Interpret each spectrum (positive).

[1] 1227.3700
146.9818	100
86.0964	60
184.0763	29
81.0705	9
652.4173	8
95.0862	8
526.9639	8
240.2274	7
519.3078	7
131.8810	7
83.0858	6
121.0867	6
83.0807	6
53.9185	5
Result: No formula scored well. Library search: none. Eluted at 6.5 min.

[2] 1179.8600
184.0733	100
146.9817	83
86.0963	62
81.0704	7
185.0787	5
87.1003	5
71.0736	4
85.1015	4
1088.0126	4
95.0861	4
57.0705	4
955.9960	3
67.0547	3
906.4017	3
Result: No formula scored well. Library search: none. Eluted at 6.8 min.

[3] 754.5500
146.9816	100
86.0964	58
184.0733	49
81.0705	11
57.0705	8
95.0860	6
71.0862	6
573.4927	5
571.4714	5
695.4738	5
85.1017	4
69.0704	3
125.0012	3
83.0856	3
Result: No formula scored well. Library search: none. Eluted at 7.1 min.

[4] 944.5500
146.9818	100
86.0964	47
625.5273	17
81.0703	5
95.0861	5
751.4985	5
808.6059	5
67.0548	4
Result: No formula scored well. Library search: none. Eluted at 6.2 min.

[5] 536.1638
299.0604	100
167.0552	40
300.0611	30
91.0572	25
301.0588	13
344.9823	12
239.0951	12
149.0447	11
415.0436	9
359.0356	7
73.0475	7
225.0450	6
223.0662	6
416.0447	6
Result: Likely siloxane background ion. Eluted at 6.4 min.

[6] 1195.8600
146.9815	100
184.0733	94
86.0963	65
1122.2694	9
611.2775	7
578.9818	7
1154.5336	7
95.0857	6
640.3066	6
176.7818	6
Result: No formula scored well. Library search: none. Eluted at 7.3 min.

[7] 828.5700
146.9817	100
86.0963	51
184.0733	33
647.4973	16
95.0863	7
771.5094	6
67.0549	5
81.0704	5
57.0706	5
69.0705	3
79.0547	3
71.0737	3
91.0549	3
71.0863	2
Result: No formula scored well. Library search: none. Eluted at 6.6 min.

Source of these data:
Acquired on: Q Exactive
Preparation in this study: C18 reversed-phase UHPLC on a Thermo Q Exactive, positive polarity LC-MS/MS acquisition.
Sample metadata: method: C18 RP-UHPLC, positive mode, Q Exactive; run type: pooled QC
Project: ONR HumanStudy
Keywords: Sleep
